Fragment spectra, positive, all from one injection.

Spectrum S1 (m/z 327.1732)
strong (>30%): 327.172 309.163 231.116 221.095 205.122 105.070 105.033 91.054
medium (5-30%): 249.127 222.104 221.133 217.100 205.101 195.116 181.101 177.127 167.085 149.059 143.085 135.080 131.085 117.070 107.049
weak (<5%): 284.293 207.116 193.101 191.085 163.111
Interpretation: Likely formula C24H22O ([M+H]+, ion C24H23O+). Retention time: 1042 s.
Peak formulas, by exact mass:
  91.054 C7H7+
  105.033 C7H5O+
  105.070 C8H9+
  107.049 C7H7O+
  117.070 C9H9+
  131.085 C10H11+
  135.080 C9H11O+
  143.085 C11H11+
  163.111 C11H15O+
  167.085 C13H11+
  177.127 C12H17O+
  181.101 C14H13+
  191.085 C15H11+
  193.101 C15H13+
  195.116 C15H15+
  205.101 C16H13+
  207.116 C16H15+
  217.100 C17H13+
  221.095 C16H13O+
  221.133 C17H17+
  231.116 C18H15+ (loss of C6H8O)
  249.127 C18H17O+ (loss of C6H6)
  309.163 C24H21+ (loss of H2O)
  327.172 C24H23O+ precursor

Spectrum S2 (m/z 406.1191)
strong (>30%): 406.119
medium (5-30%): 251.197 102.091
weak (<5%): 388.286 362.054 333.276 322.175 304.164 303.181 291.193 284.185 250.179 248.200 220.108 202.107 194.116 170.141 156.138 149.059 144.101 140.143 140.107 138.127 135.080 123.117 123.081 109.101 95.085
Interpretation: Small ions: 140.143 C9H18N+, 138.127 C9H16N+, 123.117 C9H15+, 123.081 C8H11O+, 109.101 C8H13+, 95.085 C7H11+. No formula scored well. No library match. Retention time: 1062 s.

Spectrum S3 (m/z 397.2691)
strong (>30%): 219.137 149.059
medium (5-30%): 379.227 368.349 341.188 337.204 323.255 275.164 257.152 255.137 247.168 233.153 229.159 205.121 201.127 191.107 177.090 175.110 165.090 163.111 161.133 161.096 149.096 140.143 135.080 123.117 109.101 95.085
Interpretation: Small ions: 161.133 C12H17+, 140.143 C9H18N+, 123.117 C9H15+, 109.101 C8H13+, 95.085 C7H11+. No formula scored well. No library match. Retention time: 1056 s.

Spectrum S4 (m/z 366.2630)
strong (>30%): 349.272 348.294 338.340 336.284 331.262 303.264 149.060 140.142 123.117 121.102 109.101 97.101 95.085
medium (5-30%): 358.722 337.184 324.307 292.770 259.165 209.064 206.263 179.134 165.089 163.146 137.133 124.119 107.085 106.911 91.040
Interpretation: Composition C21H36NO4+; not identified further. This scan alone may not settle the call. Retention time: 1033 s.

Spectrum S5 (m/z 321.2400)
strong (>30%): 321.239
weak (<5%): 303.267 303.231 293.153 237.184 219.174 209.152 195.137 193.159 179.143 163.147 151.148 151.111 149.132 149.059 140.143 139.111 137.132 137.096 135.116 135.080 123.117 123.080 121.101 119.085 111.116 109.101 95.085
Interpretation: Best ion formula, uncertain: C18H34NaO3+. The call may need more than this one scan. Retention time: 1039 s.
Peak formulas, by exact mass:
  95.085 C7H11+
  109.101 C8H13+
  111.116 C8H15+
  119.085 C9H11+
  121.101 C9H13+
  123.080 C8H11O+
  123.117 C9H15+
  135.080 C9H11O+
  135.116 C10H15+
  137.096 C9H13O+
  137.132 C10H17+
  139.111 C9H15O+
  149.132 C11H17+
  151.111 C10H15O+
  151.148 C11H19+
  163.147 C12H19+
  179.143 C12H19O+
  193.159 C13H21O+
  195.137 C12H19O2+
  219.174 C15H23O+
  237.184 C15H25O2+ (loss of C3H9NaO)
  321.239 C18H34NaO3+ precursor

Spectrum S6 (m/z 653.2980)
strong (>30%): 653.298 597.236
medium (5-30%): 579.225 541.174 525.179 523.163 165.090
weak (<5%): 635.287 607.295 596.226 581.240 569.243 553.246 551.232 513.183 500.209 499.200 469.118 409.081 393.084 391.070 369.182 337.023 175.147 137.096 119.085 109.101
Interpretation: Neutral losses: C4H8 to 597.236. Ranked ion formulas (unconfirmed): C29H49O16+ 0.83. The first would be C29H48O16 as [M+H]+. Assuming C29H49O16+: assigned ions: 597.236 C25H41O16+, 581.240 C25H41O15+, 579.225 C25H39O15+, 551.232 C24H39O14+, 541.174 C21H33O16+, 525.179 C21H33O15+, 523.163 C21H31O15+, 165.090 C10H13O2+. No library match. Retention time: 1051 s.

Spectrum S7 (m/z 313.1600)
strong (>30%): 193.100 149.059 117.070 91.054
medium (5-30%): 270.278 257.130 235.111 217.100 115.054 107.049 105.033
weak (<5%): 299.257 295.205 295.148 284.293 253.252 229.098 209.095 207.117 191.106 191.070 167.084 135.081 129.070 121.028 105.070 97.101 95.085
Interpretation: Small ions: 117.070 C9H9+, 115.054 C9H7+, 91.054 C7H7+. Possible markers: 91.054 (benzyl or tropylium). No formula scored well. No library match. Retention time: 1030 s.

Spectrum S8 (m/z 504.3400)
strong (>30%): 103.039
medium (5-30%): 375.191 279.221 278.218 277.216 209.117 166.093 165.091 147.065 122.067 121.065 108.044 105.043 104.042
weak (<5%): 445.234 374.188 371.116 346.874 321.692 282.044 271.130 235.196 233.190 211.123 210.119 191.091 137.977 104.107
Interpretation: Small ions: 108.044 C6H6NO+, 103.039 C4H7O3+. Ranked ion formulas (unconfirmed): C28H46N3O5+ 0.08. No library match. Retention time: 1048 s.

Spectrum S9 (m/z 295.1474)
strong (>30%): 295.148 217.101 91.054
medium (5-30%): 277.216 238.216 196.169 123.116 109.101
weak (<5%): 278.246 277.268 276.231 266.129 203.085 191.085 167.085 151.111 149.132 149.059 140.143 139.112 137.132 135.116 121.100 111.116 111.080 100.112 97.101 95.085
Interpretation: Neutral losses: C6H6 to 217.101. Small ions: 123.116 C9H15+, 109.101 C8H13+, 91.054 C7H7+. Possible markers: 91.054 (benzyl or tropylium). Ranked ion formulas (unconfirmed): C23H19+ 0.40. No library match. Retention time: 1031 s.

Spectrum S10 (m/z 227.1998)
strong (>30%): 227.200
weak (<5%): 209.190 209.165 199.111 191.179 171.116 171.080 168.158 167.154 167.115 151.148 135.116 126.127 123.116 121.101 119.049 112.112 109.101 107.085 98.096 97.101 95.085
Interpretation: Likely formula C14H26O2 ([M+H]+, ion C14H27O2+). Retention time: 1043 s.

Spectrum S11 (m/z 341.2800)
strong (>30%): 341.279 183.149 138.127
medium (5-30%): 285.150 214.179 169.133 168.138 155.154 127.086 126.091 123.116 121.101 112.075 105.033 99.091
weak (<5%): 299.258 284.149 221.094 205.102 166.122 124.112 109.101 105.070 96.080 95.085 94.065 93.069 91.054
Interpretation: Best ion formula, uncertain: C19H37N2O3+. Retention time: 1026 s.
Peak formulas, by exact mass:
  99.091 C5H11N2+
  105.033 C7H5O+
  112.075 C6H10NO+
  121.101 C9H13+
  123.116 C9H15+
  126.091 C7H12NO+
  127.086 C6H11N2O+
  138.127 C9H16N+
  155.154 C9H19N2+
  168.138 C10H18NO+
  169.133 C9H17N2O+
  183.149 C10H19N2O+
  214.179 C12H24NO2+
  341.279 C19H37N2O3+ precursor

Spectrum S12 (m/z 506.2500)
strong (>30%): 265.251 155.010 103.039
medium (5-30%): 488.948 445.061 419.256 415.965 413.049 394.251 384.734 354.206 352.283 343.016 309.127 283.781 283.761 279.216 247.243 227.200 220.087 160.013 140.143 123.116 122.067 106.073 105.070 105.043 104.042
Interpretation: Small ions: 140.143 C9H18N+, 123.116 C9H15+, 105.070 C8H9+, 103.039 C4H7O3+. No formula scored well. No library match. Retention time: 1059 s.

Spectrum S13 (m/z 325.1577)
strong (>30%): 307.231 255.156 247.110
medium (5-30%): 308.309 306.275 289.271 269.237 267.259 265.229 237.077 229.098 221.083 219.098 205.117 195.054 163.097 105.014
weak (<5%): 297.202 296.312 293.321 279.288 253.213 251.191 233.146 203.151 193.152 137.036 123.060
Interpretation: Best ion formula, uncertain: C24H21O+. This scan alone may not settle the call. Some main peaks are unassigned, so the spectrum may be mixed. Retention time: 1039 s.

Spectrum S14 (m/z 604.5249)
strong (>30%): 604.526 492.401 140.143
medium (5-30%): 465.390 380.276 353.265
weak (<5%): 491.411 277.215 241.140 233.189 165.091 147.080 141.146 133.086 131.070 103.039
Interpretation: Small ions: 140.143 C9H18N+. Ranked ion formulas (unconfirmed): C38H70NO4+ 0.37. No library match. Retention time: 1028 s.

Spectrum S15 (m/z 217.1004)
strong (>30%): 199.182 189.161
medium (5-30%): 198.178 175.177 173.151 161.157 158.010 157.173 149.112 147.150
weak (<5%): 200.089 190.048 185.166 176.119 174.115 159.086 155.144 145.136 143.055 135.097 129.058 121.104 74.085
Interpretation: Composition C17H13+; not identified further. This scan alone may not settle the call. Some main peaks are unassigned, so the spectrum may be mixed. Retention time: 1037 s.

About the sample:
Organism or sample type: Homo sapiens
Instrument: LTQ Orbitrap Velos
Material: primary human airway epithelial cells
Method: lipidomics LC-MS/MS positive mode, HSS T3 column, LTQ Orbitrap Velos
Time: 48 h
Treatment: mock infection
Project: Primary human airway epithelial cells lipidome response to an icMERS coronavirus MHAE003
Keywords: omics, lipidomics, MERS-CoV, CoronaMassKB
